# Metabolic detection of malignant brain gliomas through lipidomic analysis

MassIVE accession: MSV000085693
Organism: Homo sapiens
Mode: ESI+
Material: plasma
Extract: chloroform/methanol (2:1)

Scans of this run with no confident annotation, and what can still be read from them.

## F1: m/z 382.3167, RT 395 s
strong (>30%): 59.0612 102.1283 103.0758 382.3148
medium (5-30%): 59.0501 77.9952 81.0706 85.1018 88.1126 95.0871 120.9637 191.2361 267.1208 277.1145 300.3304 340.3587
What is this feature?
Fragments with one fitting formula: 102.1283 C6H16N+, 88.1126 C5H14N+, 85.1018 C6H13+, 81.0706 C6H9+, 59.0612 C2H7N2+, 59.0501 C3H7O+. Tentative formulas, best first: C20H40N5O2+, score 0.19.

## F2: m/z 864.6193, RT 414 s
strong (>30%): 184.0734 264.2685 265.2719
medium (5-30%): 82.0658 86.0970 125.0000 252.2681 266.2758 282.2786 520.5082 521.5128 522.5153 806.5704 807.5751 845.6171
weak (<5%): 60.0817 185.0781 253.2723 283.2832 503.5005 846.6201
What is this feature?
Fragments with one fitting formula: 86.0970 C5H12N+, 82.0658 C5H8N+.

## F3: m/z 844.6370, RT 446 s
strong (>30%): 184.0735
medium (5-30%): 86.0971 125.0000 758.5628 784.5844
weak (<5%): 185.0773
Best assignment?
Tentative composition C47H91NO9P+. Class: Glycerophospholipids.
Peak formulas, by exact mass: 784.5844 C44H83NO8P+ loss of C3H8O; 125.0000 C2H6O4P+; 86.0971 C5H12N+

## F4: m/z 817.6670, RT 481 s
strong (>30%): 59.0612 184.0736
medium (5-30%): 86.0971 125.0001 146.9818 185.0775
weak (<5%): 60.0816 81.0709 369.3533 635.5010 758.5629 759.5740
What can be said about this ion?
Fragments with one fitting formula: 86.0971 C5H12N+, 59.0612 C2H7N2+.

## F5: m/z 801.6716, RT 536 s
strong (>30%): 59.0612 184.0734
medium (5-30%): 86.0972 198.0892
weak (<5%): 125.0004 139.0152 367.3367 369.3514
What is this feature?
Fragments with one fitting formula: 86.0972 C5H12N+, 59.0612 C2H7N2+.

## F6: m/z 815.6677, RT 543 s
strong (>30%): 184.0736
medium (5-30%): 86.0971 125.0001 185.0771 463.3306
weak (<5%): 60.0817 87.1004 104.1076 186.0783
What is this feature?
Tentatively the lipid PC O-38:3 (C46H88NO7P, [M+NH4]+).
Peak formulas, by exact mass: 463.3306 C23H48N2O5P+; 125.0001 C2H6O4P+; 86.0971 C5H12N+

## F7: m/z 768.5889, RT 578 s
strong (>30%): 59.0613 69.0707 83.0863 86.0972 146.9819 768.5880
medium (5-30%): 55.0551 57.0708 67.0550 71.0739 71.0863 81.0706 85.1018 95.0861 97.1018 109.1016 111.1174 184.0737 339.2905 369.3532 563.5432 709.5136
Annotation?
Tentative composition C42H84NNaO7P+.
Peak formulas, by exact mass: 768.5880 C42H84NNaO7P+ (precursor); 709.5136 C39H75NaO7P+ loss of C3H9N; 369.3532 C27H45+; 146.9819 C2H5NaO4P+; 111.1174 C8H15+; 109.1016 C8H13+; 97.1018 C7H13+; 95.0861 C7H11+; 86.0972 C5H12N+; 85.1018 C6H13+; 83.0863 C6H11+; 81.0706 C6H9+; 71.0863 C5H11+; 69.0707 C5H9+; 67.0550 C5H7+; 57.0708 C4H9+; 55.0551 C4H7+

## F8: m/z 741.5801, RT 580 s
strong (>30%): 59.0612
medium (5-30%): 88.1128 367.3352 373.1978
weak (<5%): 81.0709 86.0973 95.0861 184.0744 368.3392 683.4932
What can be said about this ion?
Fragments with one fitting formula: 88.1128 C5H14N+, 59.0612 C2H7N2+.
